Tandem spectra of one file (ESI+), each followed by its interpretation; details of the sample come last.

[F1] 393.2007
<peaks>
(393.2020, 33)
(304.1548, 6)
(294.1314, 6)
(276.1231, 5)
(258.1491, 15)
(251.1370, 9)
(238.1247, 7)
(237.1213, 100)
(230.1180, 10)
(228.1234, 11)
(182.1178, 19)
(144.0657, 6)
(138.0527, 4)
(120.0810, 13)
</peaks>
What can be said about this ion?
Tentative composition C20H29N2O6+. A better scan would help confirm this. (p = 0.55). tR 240 s.

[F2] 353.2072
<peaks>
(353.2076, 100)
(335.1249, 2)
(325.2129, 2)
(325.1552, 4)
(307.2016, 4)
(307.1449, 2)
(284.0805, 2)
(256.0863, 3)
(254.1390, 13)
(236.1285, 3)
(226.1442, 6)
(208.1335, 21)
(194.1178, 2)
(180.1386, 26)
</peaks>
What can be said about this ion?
Neutral losses: CH2O2 to 307.2016. Assigned ions: 254.1390 C13H20NO4+, 226.1442 C12H20NO3+, 208.1335 C12H18NO2+, 180.1386 C11H18NO+. Tentative composition C18H29N2O5+. (p = 0.72). tR 241 s.

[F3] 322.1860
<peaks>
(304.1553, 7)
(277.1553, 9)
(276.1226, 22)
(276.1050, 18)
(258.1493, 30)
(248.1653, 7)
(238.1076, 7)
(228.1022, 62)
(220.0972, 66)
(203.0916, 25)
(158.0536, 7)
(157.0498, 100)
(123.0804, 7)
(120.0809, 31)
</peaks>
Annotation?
The ion is C14H28NO7+. A better scan would help confirm this. (p = 0.93). tR 254 s.

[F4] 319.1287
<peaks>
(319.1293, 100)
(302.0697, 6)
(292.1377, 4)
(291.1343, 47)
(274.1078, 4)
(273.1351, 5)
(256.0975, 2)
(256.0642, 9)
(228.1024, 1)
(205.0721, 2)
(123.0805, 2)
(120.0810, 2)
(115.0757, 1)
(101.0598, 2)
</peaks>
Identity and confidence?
Neutral losses: CO to 291.1343. Formula candidates: C16H19N2O5+ 0.83. Top candidate: [M+H]+ of C16H18N2O5. If C16H19N2O5+: main product ions: 291.1343 C15H19N2O4+, 274.1078 C15H16NO4+. tR 239 s.

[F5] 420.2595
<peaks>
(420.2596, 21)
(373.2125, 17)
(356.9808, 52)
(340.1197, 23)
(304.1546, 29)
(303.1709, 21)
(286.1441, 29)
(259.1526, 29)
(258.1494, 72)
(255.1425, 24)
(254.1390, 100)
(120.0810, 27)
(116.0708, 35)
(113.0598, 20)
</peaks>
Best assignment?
Tentative composition C20H38NO8+. The call may need more than this one scan. tR 259 s.

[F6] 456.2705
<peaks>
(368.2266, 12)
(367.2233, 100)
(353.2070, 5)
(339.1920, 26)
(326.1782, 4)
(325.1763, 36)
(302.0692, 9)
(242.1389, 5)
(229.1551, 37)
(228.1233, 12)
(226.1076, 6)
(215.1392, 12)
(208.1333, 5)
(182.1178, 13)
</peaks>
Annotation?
Main product ions: 367.2233 C19H31N2O5+, 339.1920 C17H27N2O5+, 325.1763 C16H25N2O5+, 229.1551 C11H21N2O3+, 228.1233 C11H18NO4+, 182.1178 C10H16NO2+. Tentative composition C22H38N3O7+. (p = 0.52). tR 260 s.

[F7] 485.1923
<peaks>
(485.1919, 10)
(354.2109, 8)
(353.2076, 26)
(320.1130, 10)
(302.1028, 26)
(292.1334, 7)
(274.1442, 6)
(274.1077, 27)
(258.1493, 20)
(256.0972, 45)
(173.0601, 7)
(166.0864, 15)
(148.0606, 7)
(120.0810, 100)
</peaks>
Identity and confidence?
Peaks explained: 302.1028 C16H16NO5+, 274.1077 C15H16NO4+, 258.1493 C16H20NO2+, 256.0972 C15H14NO3+, 166.0864 C9H12NO2+, 120.0810 C8H10N+. Tentative composition C25H29N2O8+. (p = 0.57). tR 259 s.

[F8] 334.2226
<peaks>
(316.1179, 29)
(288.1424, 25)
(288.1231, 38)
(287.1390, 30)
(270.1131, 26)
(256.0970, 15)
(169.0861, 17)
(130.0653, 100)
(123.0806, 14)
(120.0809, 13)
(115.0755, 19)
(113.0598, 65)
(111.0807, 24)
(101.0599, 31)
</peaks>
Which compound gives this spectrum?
Likely formula C16H31NO6 ([M+H]+, ion C16H32NO6+). A better scan would help confirm this. (p = 0.82). tR 246 s.
Chance of each structure for C16H31NO6 [M+H]+: CCCCCCCC(O)CC(=O)NC1C(O)OC(C)C(O)C1O (in silico) (0.10); CCCCCCCC(O)CC(=O)NC1COC(CO)C(O)C1O (in silico) (0.05); not listed (0.85)

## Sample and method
Organism or sample type: Novosphingobium sp. CF614
Instrument: Q Exactive
Preparation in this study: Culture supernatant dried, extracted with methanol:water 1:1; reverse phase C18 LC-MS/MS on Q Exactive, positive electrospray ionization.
Medium: R2A
Extract: methanol-water (1:1)
Strain: Novosphingobium sp. CF614
Material: culture supernatant
Method: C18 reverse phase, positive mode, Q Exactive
Study: Populus trees 153 microbial isolates
MassIVE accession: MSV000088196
